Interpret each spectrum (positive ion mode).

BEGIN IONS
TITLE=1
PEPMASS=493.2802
493.279 100 C28H37N4O4+ precursor
265.087 70 C17H13O3+
251.070 28 C16H11O3+
229.202 20 C11H25N4O+
155.119 20 C8H15N2O+
464.253 14
322.145 11 C20H20NO3+
266.088 10
419.193 10
214.191 9 C11H24N3O+
116.071 7 C5H10NO2+
450.238 6 C26H32N3O4+ loss of C2H5N
120.056 6 C6H6N3+
100.077 5 C5H10NO+
476.257 5 C28H34N3O4+ loss of NH3
119.048 5
465.253 5
70.066 4 C4H8N+
END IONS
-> Tentatively O=C1C2c3cc(ccc3OC2c2ccc(O)cc2)C2CC(O)=NCCCN1CCCCNCCCN2 or a related isomer (C28H36N4O4, [M+H]+). Retention 3.0 min.
Chance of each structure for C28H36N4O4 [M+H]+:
- O=C1C2c3cc(ccc3OC2c2ccc(O)cc2)C2CC(O)=NCCCN1CCCCNCCCN2: 35%
- O=C1CC2NCCCNCCCCN(CCCN1)C(=O)C=Cc1ccc(O)c(c1)Oc1ccc2cc1: 12%
- O=C1CC2NCCCNCCCCN(CCCN1)C(=O)C1c3c(cccc32)OC1c1ccc(O)cc1: 11%
- O=C1CC2NCCCCNCCCN(CCCN1)C(=O)C1c3cc2ccc3OC1c1ccc(O)cc1: 6%
- not listed: 36%

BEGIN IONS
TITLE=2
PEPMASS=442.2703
206.118 100 C12H16NO2+
205.134 19 C12H17N2O+
442.268 18 C25H36N3O4+ precursor
207.121 16
277.193 10
107.049 10 C7H7O+
220.132 7
149.061 7 C9H9O2+
425.244 7 C25H33N2O4+ loss of NH3
276.207 6 C16H26N3O+
END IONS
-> Likely formula C25H35N3O4 ([M+H]+, ion C25H36N3O4+). Class: Phenols. Retention 3.1 min.
Chance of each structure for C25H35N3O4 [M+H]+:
- NCCCCN(CCCNC(=O)CCc1ccc(O)cc1)C(=O)CCc1ccc(O)cc1 (in silico): 11%
- O=C(CCc1ccc(O)cc1)NCCCCNCCCNC(=O)CCc1ccc(O)cc1 (in silico): 5%
- not listed: 84%

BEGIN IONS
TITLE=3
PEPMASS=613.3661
613.366 100 C27H49N8O8+ precursor
86.098 15
175.120 13 C6H15N4O2+
158.092 12
271.177 7 C12H23N4O3+
326.170 7 C13H22N6O4+•
197.131 5
116.071 5 C5H10NO2+
187.143 5
156.115 4
147.078 4
225.126 3 C14H15N3+•
215.138 3
176.122 3
571.354 3
288.202 3
113.074 2
272.177 2 C18H24O2+•
END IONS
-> Likely formula C27H48N8O8 ([M+H]+, ion C27H49N8O8+). Retention 3.2 min.

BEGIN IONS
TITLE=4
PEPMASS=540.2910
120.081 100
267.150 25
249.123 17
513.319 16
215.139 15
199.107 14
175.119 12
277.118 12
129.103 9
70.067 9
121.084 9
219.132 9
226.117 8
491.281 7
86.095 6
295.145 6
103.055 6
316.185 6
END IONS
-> Small ions: 129.103 C6H13N2O+, 120.081 C8H10N+, 103.055 C8H7+. No formula scored well. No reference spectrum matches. Retention 3.3 min.

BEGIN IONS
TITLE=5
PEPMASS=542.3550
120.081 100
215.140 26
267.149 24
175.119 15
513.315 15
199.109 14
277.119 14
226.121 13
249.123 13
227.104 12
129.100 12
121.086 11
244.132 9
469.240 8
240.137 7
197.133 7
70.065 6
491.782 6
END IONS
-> Small ions: 120.081 C8H10N+, 70.065 C4H8N+. No formula scored well. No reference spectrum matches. Retention 3.4 min.

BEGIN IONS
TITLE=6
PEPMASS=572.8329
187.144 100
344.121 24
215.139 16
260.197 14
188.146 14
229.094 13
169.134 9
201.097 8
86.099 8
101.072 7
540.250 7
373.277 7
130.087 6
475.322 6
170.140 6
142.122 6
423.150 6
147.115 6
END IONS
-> Small ions: 170.140 C7H16N5+, 169.134 C9H17N2O+. No formula scored well. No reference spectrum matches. Retention 3.4 min.

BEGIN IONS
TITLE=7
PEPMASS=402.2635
402.265 100 C24H36NO4+ precursor
384.254 20 C24H34NO3+ loss of H2O
340.264 7 C23H34NO+ loss of CH2O3
385.257 5
322.252 3
341.269 3
330.206 2 C20H28NO3+ loss of C4H8O
244.167 1
366.242 1
115.961 1
283.061 1
213.151 1
END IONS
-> Likely formula C24H35NO4 ([M+H]+, ion C24H36NO4+). Retention 3.5 min.

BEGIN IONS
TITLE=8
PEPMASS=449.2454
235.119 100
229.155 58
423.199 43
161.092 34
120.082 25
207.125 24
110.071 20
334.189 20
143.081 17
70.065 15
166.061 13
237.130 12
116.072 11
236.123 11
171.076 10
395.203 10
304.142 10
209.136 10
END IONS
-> Likely magnesium adduct ion: MgC17H37N4O8+. Retention 3.6 min.

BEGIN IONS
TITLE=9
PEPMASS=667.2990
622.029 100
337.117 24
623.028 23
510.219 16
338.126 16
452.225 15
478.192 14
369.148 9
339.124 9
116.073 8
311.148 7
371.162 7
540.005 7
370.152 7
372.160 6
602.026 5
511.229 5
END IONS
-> Ion formula C34H43N4O10+; adduct and structure open. A better scan would help confirm this. Much of the strong signal is not assigned to this ion. Retention 3.6 min.

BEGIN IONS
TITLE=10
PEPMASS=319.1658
148.075 100 C9H10NO+
166.087 69 C9H12NO2+
194.082 56 C10H12NO3+
176.073 30
134.060 23 C8H8NO+
149.079 16
135.067 9
167.092 9
106.065 7 C7H8N+
124.078 6
121.089 5
273.157 5
84.083 4
177.075 4
END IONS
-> Tentative composition C17H23N2O4+. A better scan would help confirm this. Retention 3.8 min.

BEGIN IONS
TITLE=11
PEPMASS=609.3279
180.102 100 C10H14NO2+
303.171 41 C17H23N2O3+
304.171 11 C21H22NO+
124.075 9 C7H10NO+
181.105 8
484.246 6 C26H34N3O6+
317.145 5 C12H21N4O6+
END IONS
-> Likely formula C33H44N4O7 ([M+H]+, ion C33H45N4O7+). Class: Tetrapyrroles and derivatives. Retention 4.5 min.
Chance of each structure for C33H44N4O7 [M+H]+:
- CCC1=C(C)C(Cc2[nH]c(Cc3[nH]c(CC4NC(=O)C(C)=C4CCO)c(C)c3CCC(=O)O)c(CCC(=O)O)c2C)NC1=O: 30%
- CC=C1C(=O)NC(Cc2[nH]c(Cc3[nH]c(=CC4NC(=O)C(C)C4CC)c(=CO)c3CCC(=O)O)c(CCC(=O)O)c2C)C1C: 4%
- CCC1C(=O)NC(Cc2[nH]c(Cc3[nH]c(C=C4NC(=O)C(C)C4CC)c(C)c3CCC(=O)O)c(CCC(=O)O)c2C)C1=CO: 4%
- not listed: 62%

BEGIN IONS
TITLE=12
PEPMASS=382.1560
182.050 100 C6H8N5S+
250.112 58
194.049 23 C6H12NO4S+
251.113 9
195.055 6
183.052 5
184.045 4
END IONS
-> Likely CSc1nc(NCC=C(C)C)c2ncn(C3OC(CO)C(O)C3O)c2n1 (C16H23N5O4S, [M+H]+). Class: Purine nucleosides. Retention 4.5 min.
Chance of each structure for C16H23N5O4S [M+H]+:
- CSc1nc(NCC=C(C)C)c2ncn(C3OC(CO)C(O)C3O)c2n1: 75%
- not listed: 25%

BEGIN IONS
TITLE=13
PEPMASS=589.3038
464.218 100 C26H30N3O5+
465.224 96
348.208 31 C22H26N3O+
589.302 30 C33H41N4O6+ precursor
406.211 24 C21H30N2O6+•
466.226 22
421.240 22
346.193 18
392.197 18 C23H26N3O3+
467.240 10
333.183 10
422.246 9
407.221 8
349.210 8
558.015 7
586.046 6
299.138 6
447.214 6
END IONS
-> Likely formula C33H40N4O6 ([M+H]+, ion C33H41N4O6+). Class: Tetrapyrroles and derivatives. Retention 4.6 min.
Chance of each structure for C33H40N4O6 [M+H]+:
- CC=C1C(=CC2=NC(=Cc3[nH]c(CC4NC(=O)C(CC)=C4C)c(C)c3CCC(=O)O)C(CCC(=O)O)=C2C)NC(=O)C1C (in silico): 13%
- not listed: 87%

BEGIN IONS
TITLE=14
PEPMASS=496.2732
309.258 100 C23H33+
325.252 97 C23H33O+
355.264 75 C24H35O2+
480.282 48
147.117 44 C11H15+
337.253 34 C24H33O+
371.258 34 C24H35O3+
145.102 31 C11H13+
353.247 29 C24H33O2+
496.274 25 C26H42NO6S+ precursor
310.263 24
126.022 22 C2H8NO3S+
307.243 19 C23H31+
326.258 18
213.162 17
462.270 17
149.133 17 C11H17+
161.134 16
END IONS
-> Tentative composition C26H42NO6S+. Another ion of the same compound would help confirm this. Retention 4.7 min.

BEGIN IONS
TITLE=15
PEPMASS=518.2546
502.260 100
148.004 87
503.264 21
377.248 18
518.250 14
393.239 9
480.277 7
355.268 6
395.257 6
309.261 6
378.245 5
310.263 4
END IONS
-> Tentative composition C26H41NNaO6S+. Another ion of the same compound would help confirm this. Retention 4.7 min.

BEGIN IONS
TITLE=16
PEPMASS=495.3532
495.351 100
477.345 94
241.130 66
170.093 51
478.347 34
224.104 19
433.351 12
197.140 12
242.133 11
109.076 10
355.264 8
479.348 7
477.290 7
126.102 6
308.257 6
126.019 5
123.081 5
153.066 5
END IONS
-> Small ions: 126.019 C5H4NO3+, 109.076 C6H9N2+. Ranked ion formulas (unconfirmed): C26H47N4O5+ 0.45. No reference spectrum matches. Retention 4.8 min.

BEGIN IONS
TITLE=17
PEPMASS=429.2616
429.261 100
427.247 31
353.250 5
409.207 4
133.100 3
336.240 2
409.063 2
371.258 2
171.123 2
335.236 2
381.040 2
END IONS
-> Ion formula C24H38NaO5+; adduct and structure open. A better scan would help confirm this. Retention 4.9 min.

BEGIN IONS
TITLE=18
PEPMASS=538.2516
538.252 100 C30H34F2N3O4+ precursor
520.243 20 C30H32F2N3O3+ loss of H2O
502.231 13 C30H30F2N3O2+ loss of 2 H2O
521.248 5
503.240 4 C30H31F2N3O2+•
536.236 2
522.242 2
504.229 2 C29H31FN3O4+ loss of CH3F
378.177 1
END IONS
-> Tentative composition C30H34F2N3O4+. A better scan would help confirm this. Retention 5.0 min.
Chance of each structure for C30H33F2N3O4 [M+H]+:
- CC(C)(O)c1ccc(CN2CCC(c3ccc4ncc(C5CCC(=O)NC5=O)cc4c3F)C(C)(O)C2)cc1F: 20%
- Cc1cccc(C(F)F)c1Oc1ccc(C(C)(C)O)cc1-c1cn(C)c(=O)c2[nH]c(C(=O)NC(C)(C)C)cc12: 5%
- not listed: 75%

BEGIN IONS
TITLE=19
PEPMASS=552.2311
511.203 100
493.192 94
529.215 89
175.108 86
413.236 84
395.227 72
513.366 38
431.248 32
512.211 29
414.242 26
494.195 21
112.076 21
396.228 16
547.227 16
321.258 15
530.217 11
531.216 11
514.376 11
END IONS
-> Small ions: 112.076 C6H10NO+. No formula scored well. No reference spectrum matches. Retention 5.2 min.

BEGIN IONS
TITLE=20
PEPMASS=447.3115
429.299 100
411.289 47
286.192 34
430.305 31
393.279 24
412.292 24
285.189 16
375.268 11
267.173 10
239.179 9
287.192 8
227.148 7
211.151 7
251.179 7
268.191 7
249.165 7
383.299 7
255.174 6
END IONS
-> Ion formula C27H43O5+; adduct and structure open. Retention 5.5 min.

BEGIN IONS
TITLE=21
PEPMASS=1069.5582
423.363 100 C30H47O+
145.050 35 C6H9O4+
424.369 30
405.353 30 C30H45+
127.039 12 C6H7O3+
567.407 12
599.395 10 C36H55O7+
141.020 9 C6H5O4+
217.198 9
568.407 9
205.156 8
147.064 7
600.398 7
581.385 7
365.321 7 C27H41+
406.358 6
441.372 6 C30H49O2+
129.055 5 C6H9O3+
END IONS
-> [M+H]+ of C54H84O21; probably Soyasaponin bg, CC1=C(O)C(=O)CC(OC2CC(C)(C)CC3C4=CCC5C6(C)CCC(OC7OC(C(=O)O)C(O)C(O)C7OC7OC(CO)C(O)C(O)C7OC7OC(C)C(O)C(O)C7O)C(C)(CO)C6CCC5(C)C4(C)CCC23C)O1 or a near isomer. Retention 5.6 min.
Chance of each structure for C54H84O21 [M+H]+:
- Soyasaponin bg, CC1=C(O)C(=O)CC(OC2CC(C)(C)CC3C4=CCC5C6(C)CCC(OC7OC(C(=O)O)C(O)C(O)C7OC7OC(CO)C(O)C(O)C7OC7OC(C)C(O)C(O)C7O)C(C)(CO)C6CCC5(C)C4(C)CCC23C)O1: 71%
- not listed: 29%

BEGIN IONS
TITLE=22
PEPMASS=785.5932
373.274 100 C24H37O3+
355.264 80 C24H35O2+
374.277 52
391.285 50 C24H39O4+
309.258 49 C23H33+
356.267 35
357.277 27
392.288 25
337.253 20 C24H33O+
310.262 20
375.281 10
338.257 9
358.280 6
339.267 5
393.289 4
END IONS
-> Tentative composition C48H81O8+. Retention 5.6 min.

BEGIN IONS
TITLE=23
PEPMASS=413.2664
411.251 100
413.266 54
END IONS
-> Ion formula C24H38NaO4+; adduct and structure open. A better scan would help confirm this. Retention 5.7 min.

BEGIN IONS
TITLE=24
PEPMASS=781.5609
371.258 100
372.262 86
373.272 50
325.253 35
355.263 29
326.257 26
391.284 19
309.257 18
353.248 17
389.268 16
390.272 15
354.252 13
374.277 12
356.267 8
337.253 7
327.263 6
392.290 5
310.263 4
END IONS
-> Ion formula C48H77O8+; adduct and structure open. Retention 5.7 min.

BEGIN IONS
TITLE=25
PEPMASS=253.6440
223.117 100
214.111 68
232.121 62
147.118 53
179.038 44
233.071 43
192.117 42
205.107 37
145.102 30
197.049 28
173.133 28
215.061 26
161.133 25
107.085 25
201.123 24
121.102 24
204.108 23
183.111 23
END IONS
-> No formula scored well. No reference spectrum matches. Retention 5.7 min.

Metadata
Species: Acinonyx jubatus
Mass spectrometer: maXis
Study design: Fecal metabolomics of captive cheetahs, some with cheetah liver necrosis syndrome, during a diet change, plus diet and environmental samples.
Health: healthy
Material: feces
Dataset: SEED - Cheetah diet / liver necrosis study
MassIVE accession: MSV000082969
